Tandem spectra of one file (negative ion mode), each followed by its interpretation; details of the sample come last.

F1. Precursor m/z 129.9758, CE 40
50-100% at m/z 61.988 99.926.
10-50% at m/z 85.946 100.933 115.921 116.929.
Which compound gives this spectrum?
Reads as inorganic or metal-containing ion. This scan alone may not settle the call. The spectrum may be mixed. RT = 779 s

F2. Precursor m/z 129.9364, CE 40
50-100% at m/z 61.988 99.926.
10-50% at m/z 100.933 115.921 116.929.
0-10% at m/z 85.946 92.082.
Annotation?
Reads as inorganic or metal-containing ion. RT = 780 s

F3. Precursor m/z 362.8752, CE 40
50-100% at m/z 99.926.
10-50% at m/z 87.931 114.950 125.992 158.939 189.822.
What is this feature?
Reads as inorganic or metal-containing ion. RT = 781 s

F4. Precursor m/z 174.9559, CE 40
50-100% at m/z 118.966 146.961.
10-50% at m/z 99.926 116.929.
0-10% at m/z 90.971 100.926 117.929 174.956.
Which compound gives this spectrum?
Likely calcium adduct ion: CaC3H3O6-. RT = 782 s

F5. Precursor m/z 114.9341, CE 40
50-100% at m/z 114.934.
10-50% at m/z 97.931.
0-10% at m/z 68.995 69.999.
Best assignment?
Reads as inorganic or metal-containing ion. This scan alone may not settle the call. RT = 782 s

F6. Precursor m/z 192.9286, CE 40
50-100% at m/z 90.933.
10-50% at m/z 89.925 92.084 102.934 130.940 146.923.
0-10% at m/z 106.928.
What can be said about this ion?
Reads as inorganic or metal-containing ion. RT = 783 s

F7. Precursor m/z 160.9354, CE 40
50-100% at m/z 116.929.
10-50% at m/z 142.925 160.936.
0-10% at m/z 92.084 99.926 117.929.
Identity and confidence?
Reads as inorganic or metal-containing ion. RT = 783 s

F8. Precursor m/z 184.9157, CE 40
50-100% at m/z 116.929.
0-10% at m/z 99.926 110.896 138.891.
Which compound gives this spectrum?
Reads as inorganic or metal-containing ion. RT = 784 s

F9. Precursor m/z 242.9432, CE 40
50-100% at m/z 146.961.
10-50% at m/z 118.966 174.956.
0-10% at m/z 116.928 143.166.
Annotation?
Reads as inorganic or metal-containing ion. This scan alone may not settle the call. RT = 785 s

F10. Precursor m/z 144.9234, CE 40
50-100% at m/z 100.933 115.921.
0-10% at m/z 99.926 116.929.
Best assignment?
Reads as inorganic or metal-containing ion. RT = 786 s

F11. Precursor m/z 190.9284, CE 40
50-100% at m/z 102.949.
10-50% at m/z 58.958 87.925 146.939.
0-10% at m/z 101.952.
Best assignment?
Reads as inorganic or metal-containing ion. RT = 786 s

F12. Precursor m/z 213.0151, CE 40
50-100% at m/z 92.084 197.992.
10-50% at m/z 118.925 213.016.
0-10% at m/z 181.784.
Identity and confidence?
The ion is C7H5N2O6-. This scan alone may not settle the call. RT = 787 s

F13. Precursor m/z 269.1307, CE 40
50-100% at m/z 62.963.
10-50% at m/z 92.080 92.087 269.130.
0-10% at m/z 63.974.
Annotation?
Ion formula probably C14H22O3P-. RT = 787 s

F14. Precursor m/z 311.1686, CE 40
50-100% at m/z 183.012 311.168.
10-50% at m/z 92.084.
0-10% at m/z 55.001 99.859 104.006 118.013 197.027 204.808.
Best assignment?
[M-H]- of C17H28O3S; probably C11-LAS, CCCCCCC(CCCC)c1ccc(S(=O)(=O)O)cc1 or a near isomer. RT = 788 s.
Peak formulas, by exact mass: 183.012 C8H7O3S- | 197.027 C9H9O3S- | 311.168 C17H27O3S- (precursor)
Chance of each structure for C17H28O3S [M-H]-: C11-LAS, CCCCCCC(CCCC)c1ccc(S(=O)(=O)O)cc1: 0.20 | 4-undecylbenzenesulfonic acid, CCCCCCCCCCCc1ccc(S(=O)(=O)O)cc1: 0.09 | 4-undecan-3-ylbenzenesulfonic acid, CCCCCCCCC(CC)c1ccc(S(=O)(=O)O)cc1: 0.07 | 4-undecan-2-ylbenzenesulfonic acid, CCCCCCCCCC(C)c1ccc(S(=O)(=O)O)cc1: 0.05 | none of these: 0.59

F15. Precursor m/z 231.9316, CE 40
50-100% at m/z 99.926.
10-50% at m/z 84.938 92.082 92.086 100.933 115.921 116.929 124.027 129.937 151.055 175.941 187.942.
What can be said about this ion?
Reads as inorganic or metal-containing ion. RT = 788 s

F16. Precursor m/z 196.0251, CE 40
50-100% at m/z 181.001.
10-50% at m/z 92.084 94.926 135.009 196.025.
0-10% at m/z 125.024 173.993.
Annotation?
[M-H]- of C8H7NO5; best candidate, uncertain: 5-Nitrovanillin, COc1cc(C=O)cc([N+](=O)[O-])c1O. Class: Benzene and substituted derivatives. RT = 789 s.
Peak formulas, by exact mass: 125.024 C6H5O3- loss of C2HNO2 | 196.025 C8H6NO5- (precursor)
Chance of each structure for C8H7NO5 [M-H]-: 5-Nitrovanillin, COc1cc(C=O)cc([N+](=O)[O-])c1O: 0.55 | (4-hydroxy-3-methoxyphenyl)-nitromethanone, COc1cc(C(=O)[N+](=O)[O-])ccc1O: 0.07 | none of these: 0.38

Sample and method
Organism: Canis lupus familiaris
MS platform: Thermo Q Exactive Orbitrap
Material: serum
Sample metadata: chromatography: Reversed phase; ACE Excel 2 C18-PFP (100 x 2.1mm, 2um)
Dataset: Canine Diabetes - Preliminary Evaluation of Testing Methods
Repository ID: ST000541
